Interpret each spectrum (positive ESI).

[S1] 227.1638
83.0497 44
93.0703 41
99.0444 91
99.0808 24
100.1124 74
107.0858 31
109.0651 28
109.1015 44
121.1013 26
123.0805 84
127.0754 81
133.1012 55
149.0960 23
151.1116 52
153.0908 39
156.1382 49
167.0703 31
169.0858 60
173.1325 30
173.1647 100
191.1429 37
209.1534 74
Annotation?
C13H23O3+; most likely C13H22O3 as [M+H]+. No structure assigned. Confidence 0.98. Elutes at 2.2 min.
Annotated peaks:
209.1534 = C13H21O2+ (H2O lost)
191.1429 = C13H19O+ (2 H2O lost)
173.1325 = C13H17+ (3 H2O lost)
169.0858 = C9H13O3+ (C4H10 lost)
153.0908 = C9H13O2+ (C4H10O lost)
151.1116 = C10H15O+ (C3H8O2 lost)
149.0960 = C10H13O+ (C3H10O2 lost)
133.1012 = C10H13+ (C3H10O3 lost)
127.0754 = C7H11O2+
121.1013 = C9H13+
109.1015 = C8H13+
109.0651 = C7H9O+
107.0858 = C8H11+
99.0808 = C6H11O+
99.0444 = C5H7O2+
93.0703 = C7H9+
83.0497 = C5H7O+

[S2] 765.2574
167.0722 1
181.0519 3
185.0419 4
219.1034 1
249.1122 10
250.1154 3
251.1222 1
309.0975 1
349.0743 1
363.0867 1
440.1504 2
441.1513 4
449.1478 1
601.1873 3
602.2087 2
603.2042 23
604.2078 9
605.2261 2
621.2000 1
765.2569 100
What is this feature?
[M+Na]+ of C34H46O18; probably Eleutheroside E, COc1cc(C2OCC3C(c4cc(OC)c(OC5OC(CO)C(O)C(O)C5O)c(OC)c4)OCC23)cc(OC)c1OC1OC(CO)C(O)C(O)C1O or a near isomer. Confidence 0.78. Elutes at 2.3 min.
Candidates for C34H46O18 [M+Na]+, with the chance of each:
Eleutheroside E, COc1cc(C2OCC3C(c4cc(OC)c(OC5OC(CO)C(O)C(O)C5O)c(OC)c4)OCC23)cc(OC)c1OC1OC(CO)C(O)C(O)C1O, p=0.78
none of these, p=0.22
Annotated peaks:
765.2569 = precursor
603.2042 = C28H36NaO13+
441.1513 = C22H26NaO8+
249.1122 = C14H17O4+
185.0419 = C6H10NaO5+

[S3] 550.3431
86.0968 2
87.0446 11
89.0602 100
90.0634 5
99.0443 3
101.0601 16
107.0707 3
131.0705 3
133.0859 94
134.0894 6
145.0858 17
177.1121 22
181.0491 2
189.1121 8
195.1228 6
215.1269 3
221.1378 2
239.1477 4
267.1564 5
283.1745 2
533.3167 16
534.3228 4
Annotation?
[M+NH4]+ of C23H48O13; a weak lead is OCCOCCOCCOCC(COCCOCCO)(COCCOCCO)COCCOCCO or something close to it. Confidence 0.51. Elutes at 2.3 min.
Annotated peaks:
533.3167 = C23H49O13+ (NH3 lost)
195.1228 = C8H19O5+
189.1121 = C9H17O4+
177.1121 = C8H17O4+
145.0858 = C7H13O3+
133.0859 = C6H13O3+
101.0601 = C5H9O2+
89.0602 = C4H9O2+
87.0446 = C4H7O2+

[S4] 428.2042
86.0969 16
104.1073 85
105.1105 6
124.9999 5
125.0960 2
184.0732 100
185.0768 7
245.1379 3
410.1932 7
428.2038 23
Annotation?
Probably LPC 9:1;O2, C17H34NO9P, as [M+H]+. Confidence 0.78. Elutes at 2.3 min.
Annotated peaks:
428.2038 = precursor
410.1932 = C17H33NO8P+ (H2O lost)
184.0732 = C5H15NO4P+
124.9999 = C2H6O4P+
104.1073 = C5H14NO+
86.0969 = C5H12N+

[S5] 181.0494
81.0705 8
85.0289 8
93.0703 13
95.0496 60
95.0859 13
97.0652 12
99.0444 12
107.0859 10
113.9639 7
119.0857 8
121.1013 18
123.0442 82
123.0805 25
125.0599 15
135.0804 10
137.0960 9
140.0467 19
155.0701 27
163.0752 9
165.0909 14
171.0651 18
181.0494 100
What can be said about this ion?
[M+H-H2O]+ of C9H10O5; probably Syringic acid, COc1cc(C(=O)O)cc(OC)c1O or a near isomer. Confidence 0.82. Elutes at 2.3 min.
Candidates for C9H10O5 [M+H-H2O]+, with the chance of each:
Syringic acid, COc1cc(C(=O)O)cc(OC)c1O, p=0.41
none of these, p=0.59
Annotated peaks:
181.0494 = precursor
140.0467 = C7H8O3+•
125.0599 = C7H9O2+ (C2O2 lost)
123.0442 = C7H7O2+ (C2H2O2 lost)
99.0444 = C5H7O2+ (C4H2O2 lost)
97.0652 = C6H9O+ (C3O3 lost)
95.0496 = C6H7O+ (C3H2O3 lost)
93.0703 = C7H9+ (C2O4 lost)
85.0289 = C4H5O2+ (C5H4O2 lost)
81.0705 = C6H9+ (C3O4 lost)

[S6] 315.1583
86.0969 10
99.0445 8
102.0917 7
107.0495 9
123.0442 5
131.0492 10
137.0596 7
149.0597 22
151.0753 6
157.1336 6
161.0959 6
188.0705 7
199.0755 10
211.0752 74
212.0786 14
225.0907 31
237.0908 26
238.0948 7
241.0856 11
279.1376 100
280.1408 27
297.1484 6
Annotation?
C19H23O4+; most likely C19H22O4 as [M+H]+. No structure assigned. Confidence 0.84. Elutes at 2.4 min.
Candidates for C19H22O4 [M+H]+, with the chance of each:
Oc1ccc2cc1Oc1ccc(cc1)CCC(O)CC(O)CC2, p=0.12
none of these, p=0.88
Annotated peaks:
297.1484 = C19H21O3+ (H2O lost)
279.1376 = C19H19O2+ (2 H2O lost)
241.0856 = C15H13O3+ (C4H10O lost)
237.0908 = C16H13O2+ (C3H10O2 lost)
225.0907 = C15H13O2+ (C4H10O2 lost)
211.0752 = C14H11O2+
199.0755 = C13H11O2+
161.0959 = C11H13O+
151.0753 = C9H11O2+
149.0597 = C9H9O2+
137.0596 = C8H9O2+
131.0492 = C9H7O+
123.0442 = C7H7O2+
107.0495 = C7H7O+
99.0445 = C5H7O2+

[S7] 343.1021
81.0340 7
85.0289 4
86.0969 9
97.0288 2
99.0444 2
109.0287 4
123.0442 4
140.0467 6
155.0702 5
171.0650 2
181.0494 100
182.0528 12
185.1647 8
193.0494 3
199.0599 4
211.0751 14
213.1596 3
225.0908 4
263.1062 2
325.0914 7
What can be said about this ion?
[M+H-H2O]+ of C15H20O10; a weak lead is COc1cc(C(=O)OCC2OC(O)C(O)C(O)C2O)cc(OC)c1O or something close to it. Confidence 0.52. Elutes at 2.4 min.
Candidates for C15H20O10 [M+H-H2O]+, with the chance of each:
COc1cc(C(=O)OCC2OC(O)C(O)C(O)C2O)cc(OC)c1O, p=0.38
Benzoic acid + 1O, 2MeO, O-Hex, COc1cc(C(=O)OC2OC(CO)C(O)C(O)C2O)cc(OC)c1O, p=0.06
none of these, p=0.56
Annotated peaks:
325.0914 = C15H17O8+ (H2O lost)
211.0751 = C14H11O2+
181.0494 = C9H9O4+
155.0702 = C8H11O3+
81.0340 = C5H5O+

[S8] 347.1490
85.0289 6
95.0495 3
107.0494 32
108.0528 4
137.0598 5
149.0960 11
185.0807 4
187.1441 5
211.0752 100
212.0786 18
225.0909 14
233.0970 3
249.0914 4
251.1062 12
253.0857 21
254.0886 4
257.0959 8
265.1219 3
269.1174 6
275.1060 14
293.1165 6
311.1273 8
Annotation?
[M+H]+ of C19H22O6; a weak lead is Oc1ccc2cc1-c1cc(ccc1O)CC(O)C(O)CC(O)C(O)C2 or something close to it. Confidence 0.51. Elutes at 2.2 min.
Candidates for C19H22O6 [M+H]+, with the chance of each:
Oc1ccc2cc1-c1cc(ccc1O)CC(O)C(O)CC(O)C(O)C2, p=0.35
Oc1ccc2cc1-c1cc(ccc1O)CC(O)C(O)C(O)CC(O)C2, p=0.10
none of these, p=0.55
Annotated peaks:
311.1273 = C19H19O4+ (2 H2O lost)
293.1165 = C19H17O3+ (3 H2O lost)
275.1060 = C19H15O2+ (H8O4 lost)
269.1174 = C17H17O3+ (C2H6O3 lost)
257.0959 = C19H13O+ (H10O5 lost)
253.0857 = C16H13O3+ (C3H10O3 lost)
251.1062 = C17H15O2+ (C2H8O4 lost)
225.0909 = C15H13O2+
211.0752 = C14H11O2+
149.0960 = C10H13O+
137.0598 = C8H9O2+
107.0494 = C7H7O+
85.0289 = C4H5O2+

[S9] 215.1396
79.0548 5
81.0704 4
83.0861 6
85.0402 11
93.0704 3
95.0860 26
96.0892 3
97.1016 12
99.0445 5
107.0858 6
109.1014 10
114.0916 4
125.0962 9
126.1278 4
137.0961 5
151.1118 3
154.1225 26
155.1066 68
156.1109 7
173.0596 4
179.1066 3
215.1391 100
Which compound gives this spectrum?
Tentative composition C10H19N2O3+. Confidence 0.83. Elutes at 2.2 min.
Annotated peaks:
215.1391 = precursor
155.1066 = C9H15O2+ (CH4N2O lost)
154.1225 = C9H16NO+ (CH3NO2 lost)
137.0961 = C9H13O+ (CH6N2O2 lost)
126.1278 = C8H16N+ (C2H3NO3 lost)
114.0916 = C6H12NO+
109.1014 = C8H13+
107.0858 = C8H11+
99.0445 = C5H7O2+
97.1016 = C7H13+
95.0860 = C7H11+
93.0704 = C7H9+
85.0402 = C3H5N2O+
83.0861 = C6H11+
81.0704 = C6H9+
79.0548 = C6H7+

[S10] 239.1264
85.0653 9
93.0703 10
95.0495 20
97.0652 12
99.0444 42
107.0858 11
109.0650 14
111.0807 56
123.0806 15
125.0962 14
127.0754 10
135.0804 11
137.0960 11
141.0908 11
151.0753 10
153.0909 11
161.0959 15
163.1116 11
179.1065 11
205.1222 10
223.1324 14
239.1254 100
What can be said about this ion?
Tentative composition C11H20NaO4+. This spectrum alone may not be enough to confirm it. Confidence 0.58. Elutes at 2.2 min.
Annotated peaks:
239.1254 = precursor
179.1065 = C11H15O2+ (H5NaO2 lost)
163.1116 = C11H15O+ (H5NaO3 lost)
161.0959 = C11H13O+ (H7NaO3 lost)
153.0909 = C9H13O2+ (C2H7NaO2 lost)
151.0753 = C9H11O2+ (C2H9NaO2 lost)
141.0908 = C8H13O2+ (C3H7NaO2 lost)
137.0960 = C9H13O+
127.0754 = C7H11O2+
111.0807 = C7H11O+
109.0650 = C7H9O+
107.0858 = C8H11+
99.0444 = C5H7O2+
97.0652 = C6H9O+
95.0495 = C6H7O+
93.0703 = C7H9+
85.0653 = C5H9O+

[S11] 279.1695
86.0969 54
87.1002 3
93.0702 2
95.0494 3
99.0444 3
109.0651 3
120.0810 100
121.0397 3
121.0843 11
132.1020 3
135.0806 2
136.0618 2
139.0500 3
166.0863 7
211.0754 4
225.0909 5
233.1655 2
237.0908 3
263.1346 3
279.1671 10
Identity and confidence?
[M+H]+ of C15H22N2O3; a weak lead is H-Phe-Leu-OH, CC(C)CC(NC(=O)C(N)Cc1ccccc1)C(=O)O or something close to it. Confidence 0.53. Elutes at 2.3 min.
Annotated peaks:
166.0863 = C9H12NO2+
120.0810 = C8H10N+
86.0969 = C5H12N+

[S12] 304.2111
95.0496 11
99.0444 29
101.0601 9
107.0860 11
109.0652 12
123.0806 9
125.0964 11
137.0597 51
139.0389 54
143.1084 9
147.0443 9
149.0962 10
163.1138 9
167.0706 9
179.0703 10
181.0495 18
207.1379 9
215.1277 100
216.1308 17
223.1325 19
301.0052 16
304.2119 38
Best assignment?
Tentative composition C15H30NO5+. This scan alone may not settle the call. Confidence 0.69. Elutes at 2.3 min.
Annotated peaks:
304.2119 = precursor
223.1325 = C13H19O3+ (C2H11NO2 lost)
215.1277 = C11H19O4+ (C4H11NO lost)
207.1379 = C13H19O2+ (C2H11NO3 lost)
167.0706 = C9H11O3+
149.0962 = C10H13O+
147.0443 = C9H7O2+
139.0389 = C7H7O3+
137.0597 = C8H9O2+
109.0652 = C7H9O+
107.0860 = C8H11+
101.0601 = C5H9O2+
99.0444 = C5H7O2+
95.0496 = C6H7O+

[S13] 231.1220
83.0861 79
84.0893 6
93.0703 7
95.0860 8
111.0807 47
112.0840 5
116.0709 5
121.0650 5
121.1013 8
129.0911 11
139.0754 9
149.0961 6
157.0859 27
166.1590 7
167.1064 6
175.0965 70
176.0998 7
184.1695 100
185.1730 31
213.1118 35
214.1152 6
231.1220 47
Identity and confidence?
C11H19O5+; most likely C11H18O5 as [M+H]+. No structure assigned. Confidence 0.81. Elutes at 2.3 min.
Candidates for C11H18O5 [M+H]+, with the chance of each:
8-(oxiran-2-ylmethoxy)-8-oxooctanoic acid, O=C(O)CCCCCCC(=O)OCC1CO1, p=0.23
none of these, p=0.77
Annotated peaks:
231.1220 = precursor
213.1118 = C11H17O4+ (H2O lost)
175.0965 = C8H15O4+ (C3H4O lost)
167.1064 = C10H15O2+ (CH2O2 + H2O lost)
157.0859 = C8H13O3+ (C3H6O2 lost)
149.0961 = C10H13O+ (CH6O4 lost)
139.0754 = C8H11O2+ (C3H8O3 lost)
129.0911 = C7H13O2+
121.1013 = C9H13+
121.0650 = C8H9O+
111.0807 = C7H11O+
95.0860 = C7H11+
93.0703 = C7H9+
83.0861 = C6H11+

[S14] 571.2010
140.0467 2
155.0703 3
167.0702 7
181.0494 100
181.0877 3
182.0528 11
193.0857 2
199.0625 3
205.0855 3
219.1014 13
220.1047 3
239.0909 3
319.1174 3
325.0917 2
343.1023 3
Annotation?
C26H35O14+; most likely C26H34O14 as [M+H]+. No structure assigned. Confidence 0.88. Elutes at 2.3 min.
Annotated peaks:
219.1014 = C13H15O3+
181.0494 = C9H9O4+
167.0702 = C9H11O3+

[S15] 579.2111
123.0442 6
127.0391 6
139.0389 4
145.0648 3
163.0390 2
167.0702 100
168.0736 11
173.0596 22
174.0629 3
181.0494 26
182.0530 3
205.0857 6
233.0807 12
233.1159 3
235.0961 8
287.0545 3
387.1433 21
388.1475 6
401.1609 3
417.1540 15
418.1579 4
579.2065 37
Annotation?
By mass alone: 127.0391 C6H7O3+, 123.0442 C7H7O2+. Elutes at 2.3 min.

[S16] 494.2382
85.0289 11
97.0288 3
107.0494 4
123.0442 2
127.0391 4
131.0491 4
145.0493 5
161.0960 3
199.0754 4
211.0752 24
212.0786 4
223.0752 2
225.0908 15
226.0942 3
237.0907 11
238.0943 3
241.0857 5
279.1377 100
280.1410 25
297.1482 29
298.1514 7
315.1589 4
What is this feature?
C25H36NO9+; most likely C25H32O9 as [M+NH4]+. No structure assigned. Elutes at 2.4 min.

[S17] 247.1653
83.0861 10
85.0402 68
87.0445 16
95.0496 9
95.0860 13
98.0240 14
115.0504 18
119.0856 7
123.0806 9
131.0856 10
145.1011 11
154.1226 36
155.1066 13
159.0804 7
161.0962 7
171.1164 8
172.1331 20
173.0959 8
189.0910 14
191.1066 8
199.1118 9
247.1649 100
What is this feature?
Candidate ion formulas, none certain: C11H23N2O4+ 0.49. Losses from the precursor: C2H5NO2 to 172.1331. By mass alone: 172.1331 C9H18NO2+, 155.1066 C9H15O2+, 154.1226 C9H16NO+, 115.0504 C4H7N2O2+, 95.0860 C7H11+, 95.0496 C6H7O+, 87.0445 C4H7O2+, 85.0402 C3H5N2O+, 83.0861 C6H11+. Elutes at 2.2 min.

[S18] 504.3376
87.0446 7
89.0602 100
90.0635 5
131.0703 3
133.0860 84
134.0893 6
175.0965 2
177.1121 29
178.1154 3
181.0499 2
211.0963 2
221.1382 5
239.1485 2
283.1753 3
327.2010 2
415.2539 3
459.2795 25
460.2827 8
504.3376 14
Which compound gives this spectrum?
Tentatively CCOCCOCCOCCOCCOCCOCCOCCOCCOCCOCCO (C22H46O11, [M+NH4]+). Confidence 0.64. Elutes at 2.3 min.
Candidates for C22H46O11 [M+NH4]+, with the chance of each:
CCOCCOCCOCCOCCOCCOCCOCCOCCOCCOCCO, p=0.64
OCCOCCOCCOCCOCCCCOCCOCCOCCOCCOCCO, p=0.03
none of these, p=0.33
Annotated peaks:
504.3376 = precursor
459.2795 = C20H43O11+ (C2H7N lost)
221.1382 = C10H21O5+
177.1121 = C8H17O4+
133.0860 = C6H13O3+
89.0602 = C4H9O2+
87.0446 = C4H7O2+

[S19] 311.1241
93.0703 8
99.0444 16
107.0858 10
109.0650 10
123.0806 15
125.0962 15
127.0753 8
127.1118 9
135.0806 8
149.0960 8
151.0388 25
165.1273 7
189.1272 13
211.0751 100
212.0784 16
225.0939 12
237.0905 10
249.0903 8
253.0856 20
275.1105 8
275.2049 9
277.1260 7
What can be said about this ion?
By mass alone: 165.1273 C11H17O+, 149.0960 C10H13O+, 127.1118 C8H15O+, 127.0753 C7H11O2+, 109.0650 C7H9O+, 107.0858 C8H11+, 99.0444 C5H7O2+, 93.0703 C7H9+. Elutes at 2.2 min.

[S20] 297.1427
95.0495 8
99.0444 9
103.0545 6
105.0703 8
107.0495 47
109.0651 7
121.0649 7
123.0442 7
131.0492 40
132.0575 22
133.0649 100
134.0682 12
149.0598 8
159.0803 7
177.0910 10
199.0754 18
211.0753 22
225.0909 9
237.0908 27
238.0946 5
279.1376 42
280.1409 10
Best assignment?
By mass alone: 123.0442 C7H7O2+, 121.0649 C8H9O+, 109.0651 C7H9O+, 105.0703 C8H9+, 103.0545 C8H7+, 99.0444 C5H7O2+, 95.0495 C6H7O+. Elutes at 2.3 min.

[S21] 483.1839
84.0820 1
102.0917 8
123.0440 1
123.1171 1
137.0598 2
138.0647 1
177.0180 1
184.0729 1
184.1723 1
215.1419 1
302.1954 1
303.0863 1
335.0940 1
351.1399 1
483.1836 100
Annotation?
Ion formula C21H32NaO11+; adduct and structure open. This scan alone may not settle the call. Elutes at 2.2 min.

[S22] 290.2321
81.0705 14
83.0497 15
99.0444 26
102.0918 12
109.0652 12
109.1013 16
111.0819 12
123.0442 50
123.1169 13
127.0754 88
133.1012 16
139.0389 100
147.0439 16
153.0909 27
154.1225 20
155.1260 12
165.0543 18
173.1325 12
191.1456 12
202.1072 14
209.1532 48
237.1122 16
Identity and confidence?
C15H32NO4+; most likely C15H31NO4 as [M+H]+. No structure assigned. This scan alone may not settle the call. Confidence 0.71. Elutes at 2.2 min.
Annotated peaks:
209.1532 = C13H21O2+ (C2H11NO2 lost)
173.1325 = C13H17+
154.1225 = C9H16NO+
153.0909 = C9H13O2+
133.1012 = C10H13+
127.0754 = C7H11O2+
123.1169 = C9H15+
123.0442 = C7H7O2+
109.1013 = C8H13+
109.0652 = C7H9O+
102.0918 = C5H12NO+
99.0444 = C5H7O2+
83.0497 = C5H7O+
81.0705 = C6H9+

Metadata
Listed for the study as a whole: Homo sapiens, environmental samples
Instrument: Orbitrap (Q-Exactive)
Study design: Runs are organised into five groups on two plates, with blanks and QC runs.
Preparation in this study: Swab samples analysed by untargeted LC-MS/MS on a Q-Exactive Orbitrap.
Material: swab
Repository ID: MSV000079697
